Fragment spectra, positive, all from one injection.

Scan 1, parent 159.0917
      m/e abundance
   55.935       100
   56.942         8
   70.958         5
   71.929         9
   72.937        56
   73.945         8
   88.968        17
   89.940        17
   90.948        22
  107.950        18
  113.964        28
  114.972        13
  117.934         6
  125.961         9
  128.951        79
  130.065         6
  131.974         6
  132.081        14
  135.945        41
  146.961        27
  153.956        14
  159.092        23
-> Likely inorganic or metal-containing ion. Confidence 0.80. Retention time: 2.8 min.

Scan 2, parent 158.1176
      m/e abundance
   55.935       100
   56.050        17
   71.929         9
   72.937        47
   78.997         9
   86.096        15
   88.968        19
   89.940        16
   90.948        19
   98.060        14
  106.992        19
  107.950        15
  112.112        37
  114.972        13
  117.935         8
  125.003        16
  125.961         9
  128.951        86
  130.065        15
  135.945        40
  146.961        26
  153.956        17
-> The ion is C8H16NO2+. This scan alone may not settle the call. Some main peaks are unassigned, so the spectrum may be mixed. Retention time: 2.7 min.

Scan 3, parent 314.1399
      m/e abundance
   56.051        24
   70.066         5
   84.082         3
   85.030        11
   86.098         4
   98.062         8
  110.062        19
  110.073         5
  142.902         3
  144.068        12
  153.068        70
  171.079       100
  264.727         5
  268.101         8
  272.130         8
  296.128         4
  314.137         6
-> Best ion formula, uncertain: C18H20NO4+. Retention time: 3.0 min.

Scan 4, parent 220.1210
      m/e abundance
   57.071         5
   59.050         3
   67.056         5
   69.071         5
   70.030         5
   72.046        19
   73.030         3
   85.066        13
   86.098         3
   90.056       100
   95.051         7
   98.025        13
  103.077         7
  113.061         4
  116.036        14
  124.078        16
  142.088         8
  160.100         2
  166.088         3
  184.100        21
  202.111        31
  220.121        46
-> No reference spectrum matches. No formula scored well. Precursor loses H2O to 202.111, 2 H2O to 184.100. Retention time: 2.9 min.

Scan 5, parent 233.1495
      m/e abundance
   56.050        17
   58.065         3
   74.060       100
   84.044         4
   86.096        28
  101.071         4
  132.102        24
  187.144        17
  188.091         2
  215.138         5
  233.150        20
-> C10H21N2O4+; most likely C10H20N2O4 as [M+H]+. No structure assigned. Class: Carboxylic acids and derivatives. Confidence 0.99. Retention time: 2.1 min.
Candidates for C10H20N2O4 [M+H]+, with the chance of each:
- 0.30 Threonylleucine, CC(C)CC(NC(=O)C(N)C(C)O)C(=O)O
- 0.10 Thr-Ile, CCC(C)C(NC(=O)C(N)C(C)O)C(=O)O
- 0.60 something else

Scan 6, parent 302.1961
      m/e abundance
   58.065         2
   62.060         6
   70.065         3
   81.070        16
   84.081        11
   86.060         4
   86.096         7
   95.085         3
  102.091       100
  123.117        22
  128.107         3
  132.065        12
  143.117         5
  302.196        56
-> Fragments: 132.065 C5H10NO3+, 123.117 C9H15+, 102.091 C5H12NO+, 81.070 C6H9+. [M+H]+ of C15H27NO5; best candidate, uncertain: CC1(C)CC(OC(=O)CCC(=O)O)CC(C)(C)N1CCO. Confidence 0.55. Retention time: 2.9 min.
Candidates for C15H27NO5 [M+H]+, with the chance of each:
- 0.55 CC1(C)CC(OC(=O)CCC(=O)O)CC(C)(C)N1CCO
- 0.07 CC1(C)CC(O)CC(C)(C)N1CCOC(=O)CCC(=O)O
- 0.03 CCON1C(C)(C)CC(OC(=O)CCC(=O)O)CC1(C)C
- 0.35 something else

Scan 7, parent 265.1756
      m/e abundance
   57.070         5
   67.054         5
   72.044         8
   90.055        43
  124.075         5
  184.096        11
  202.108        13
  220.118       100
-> Fragments: 220.118 C9H18NO5+, 90.055 C3H8NO2+. C11H25N2O5+; most likely C11H21NO5 as [M+NH4]+. No structure assigned. Class: Carboxylic acids and derivatives. Confidence 0.83. Retention time: 2.1 min.
Candidates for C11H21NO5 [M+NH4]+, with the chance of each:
- 0.18 CCOC(=O)CCNC(=O)C(O)C(C)(C)CO
- 0.04 CCOCC(C)(C)C(O)C(=O)NCCC(=O)O
- 0.78 something else

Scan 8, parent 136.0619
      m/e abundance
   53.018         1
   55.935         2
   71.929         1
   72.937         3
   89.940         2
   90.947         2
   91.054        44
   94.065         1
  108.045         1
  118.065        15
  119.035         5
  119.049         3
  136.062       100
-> The ion is C5H6N5+. Retention time: 2.4 min.

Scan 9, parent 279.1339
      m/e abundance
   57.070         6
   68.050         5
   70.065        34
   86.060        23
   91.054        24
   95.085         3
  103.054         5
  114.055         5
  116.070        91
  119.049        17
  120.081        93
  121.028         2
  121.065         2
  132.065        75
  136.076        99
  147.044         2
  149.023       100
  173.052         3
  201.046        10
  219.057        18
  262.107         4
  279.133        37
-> Main product ions: 149.023 C8H5O3+, 136.076 C8H10NO+, 132.065 C5H10NO3+, 120.081 C8H10N+, 116.070 C5H10NO2+, 70.065 C4H8N+. [M+H]+ of C14H18N2O4; probably tyrosyl-proline, NC(Cc1ccc(O)cc1)C(=O)N1CCCC1C(=O)O or a near isomer. Class: Carboxylic acids and derivatives. Confidence 0.72. Retention time: 2.2 min.
Candidates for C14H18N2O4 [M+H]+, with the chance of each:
- 0.33 tyrosyl-proline, NC(Cc1ccc(O)cc1)C(=O)N1CCCC1C(=O)O
- 0.12 NC(Cc1ccccc1)C(=O)N1CC(O)CC1C(=O)O
- 0.55 something else

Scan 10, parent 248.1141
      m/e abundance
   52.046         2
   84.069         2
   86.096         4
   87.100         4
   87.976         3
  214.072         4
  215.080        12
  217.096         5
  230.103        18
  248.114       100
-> Best ion formula, uncertain: C11H14N5O2+. This scan alone may not settle the call. Retention time: 2.8 min.

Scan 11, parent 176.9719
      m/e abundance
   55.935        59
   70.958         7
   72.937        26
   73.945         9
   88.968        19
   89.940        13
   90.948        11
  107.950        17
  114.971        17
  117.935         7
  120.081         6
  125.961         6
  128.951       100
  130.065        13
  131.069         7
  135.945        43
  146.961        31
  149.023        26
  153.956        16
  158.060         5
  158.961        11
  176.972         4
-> Likely inorganic or metal-containing ion. Confidence 0.80. Retention time: 2.7 min.

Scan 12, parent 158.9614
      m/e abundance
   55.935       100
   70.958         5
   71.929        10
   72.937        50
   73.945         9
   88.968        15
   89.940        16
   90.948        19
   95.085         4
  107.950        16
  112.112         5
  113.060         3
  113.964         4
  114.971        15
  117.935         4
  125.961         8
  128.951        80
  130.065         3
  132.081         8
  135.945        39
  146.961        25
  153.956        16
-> Likely inorganic or metal-containing ion. Confidence 0.80. Retention time: 2.6 min.

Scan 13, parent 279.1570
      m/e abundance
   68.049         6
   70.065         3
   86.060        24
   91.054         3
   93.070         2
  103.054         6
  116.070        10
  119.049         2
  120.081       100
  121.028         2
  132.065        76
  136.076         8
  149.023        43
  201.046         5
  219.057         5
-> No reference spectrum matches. No formula scored well. Fragments with one fitting formula: 120.081 C8H10N+, 116.070 C5H10NO2+, 86.060 C4H8NO+, 68.049 C4H6N+. Often a marker: 120.081 (phenylalanine immonium); isomers are possible. Retention time: 2.8 min.

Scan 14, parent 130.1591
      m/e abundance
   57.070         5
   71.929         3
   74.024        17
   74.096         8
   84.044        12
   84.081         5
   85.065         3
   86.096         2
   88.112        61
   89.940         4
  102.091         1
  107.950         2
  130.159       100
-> Best ion formula, uncertain: C8H20N+. Class: Organonitrogen compounds. Confidence 0.86. Retention time: 2.8 min.

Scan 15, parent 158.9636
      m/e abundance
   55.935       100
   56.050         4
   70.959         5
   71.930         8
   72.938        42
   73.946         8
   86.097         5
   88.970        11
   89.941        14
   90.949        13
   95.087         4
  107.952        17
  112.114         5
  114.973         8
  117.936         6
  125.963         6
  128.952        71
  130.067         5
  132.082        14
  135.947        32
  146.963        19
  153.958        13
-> Likely inorganic or metal-containing ion. Confidence 0.80. Retention time: 2.9 min.

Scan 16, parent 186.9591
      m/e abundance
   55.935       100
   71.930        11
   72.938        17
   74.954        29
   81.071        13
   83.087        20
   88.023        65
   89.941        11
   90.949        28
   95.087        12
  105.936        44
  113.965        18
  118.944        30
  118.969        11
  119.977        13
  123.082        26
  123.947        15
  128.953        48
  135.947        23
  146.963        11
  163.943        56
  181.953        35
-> Likely inorganic or metal-containing ion. Confidence 0.80. Retention time: 2.9 min.

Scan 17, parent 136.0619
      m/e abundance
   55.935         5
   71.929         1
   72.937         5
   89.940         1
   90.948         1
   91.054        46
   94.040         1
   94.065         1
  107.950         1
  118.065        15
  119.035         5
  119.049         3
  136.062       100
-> The ion is C5H6N5+. Retention time: 2.0 min.

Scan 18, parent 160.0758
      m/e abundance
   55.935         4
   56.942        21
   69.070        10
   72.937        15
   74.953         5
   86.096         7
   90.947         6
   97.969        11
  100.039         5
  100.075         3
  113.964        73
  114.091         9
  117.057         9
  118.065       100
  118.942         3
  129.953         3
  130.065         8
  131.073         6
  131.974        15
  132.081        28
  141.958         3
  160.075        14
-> Likely Indole-3-acetaldehyde, O=CCc1c[nH]c2ccccc12 (C10H9NO, [M+H]+). Retention time: 2.0 min.

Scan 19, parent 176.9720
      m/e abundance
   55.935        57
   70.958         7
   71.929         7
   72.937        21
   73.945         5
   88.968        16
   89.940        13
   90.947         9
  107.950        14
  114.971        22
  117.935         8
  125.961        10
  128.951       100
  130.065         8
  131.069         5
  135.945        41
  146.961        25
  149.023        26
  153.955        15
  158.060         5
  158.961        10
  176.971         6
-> Likely inorganic or metal-containing ion. Confidence 0.80. Retention time: 2.2 min.

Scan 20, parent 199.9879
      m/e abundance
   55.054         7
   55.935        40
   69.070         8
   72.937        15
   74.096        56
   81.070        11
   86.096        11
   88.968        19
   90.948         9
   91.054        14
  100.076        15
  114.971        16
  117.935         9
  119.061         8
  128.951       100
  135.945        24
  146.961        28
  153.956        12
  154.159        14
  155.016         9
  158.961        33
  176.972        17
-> Likely inorganic or metal-containing ion. Confidence 0.80. Retention time: 2.7 min.

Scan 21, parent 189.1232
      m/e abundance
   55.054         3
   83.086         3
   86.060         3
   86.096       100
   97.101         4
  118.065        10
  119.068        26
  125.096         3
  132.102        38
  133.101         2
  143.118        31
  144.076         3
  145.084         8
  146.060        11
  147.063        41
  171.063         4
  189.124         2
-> [M+H]+ of C8H16N2O3; a weak lead is Gly-Ile, CCC(C)C(NC(=O)CN)C(=O)O or something close to it. Class: Carboxylic acids and derivatives. Confidence 0.58. Retention time: 2.6 min.
Candidates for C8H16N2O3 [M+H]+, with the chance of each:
- 0.30 Gly-Leu, CC(C)CC(NC(=O)CN)C(=O)O
- 0.11 Gly-Ile, CCC(C)C(NC(=O)CN)C(=O)O
- 0.59 something else

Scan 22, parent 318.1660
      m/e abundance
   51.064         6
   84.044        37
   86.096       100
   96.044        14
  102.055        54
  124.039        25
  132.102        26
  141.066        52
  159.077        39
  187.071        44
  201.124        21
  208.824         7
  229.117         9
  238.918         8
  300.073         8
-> Main product ions: 187.071 C7H11N2O4+, 141.066 C6H9N2O2+, 102.055 C4H8NO2+, 86.096 C5H12N+. [M+H]+ of C13H23N3O6; a weak lead is Gly-Glu-Leu, CC(C)CC(NC(=O)C(CCC(=O)O)NC(=O)CN)C(=O)O or something close to it. Class: Carboxylic acids and derivatives. Confidence 0.51. Retention time: 2.8 min.
Candidates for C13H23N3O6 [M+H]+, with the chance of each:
- 0.33 Gly-Glu-Leu, CC(C)CC(NC(=O)C(CCC(=O)O)NC(=O)CN)C(=O)O
- 0.09 Gly-Glu-Ile, CCC(C)C(NC(=O)C(CCC(=O)O)NC(=O)CN)C(=O)O
- 0.58 something else

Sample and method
Species: Mus musculus
Mass spectrometer: Q Exactive
Data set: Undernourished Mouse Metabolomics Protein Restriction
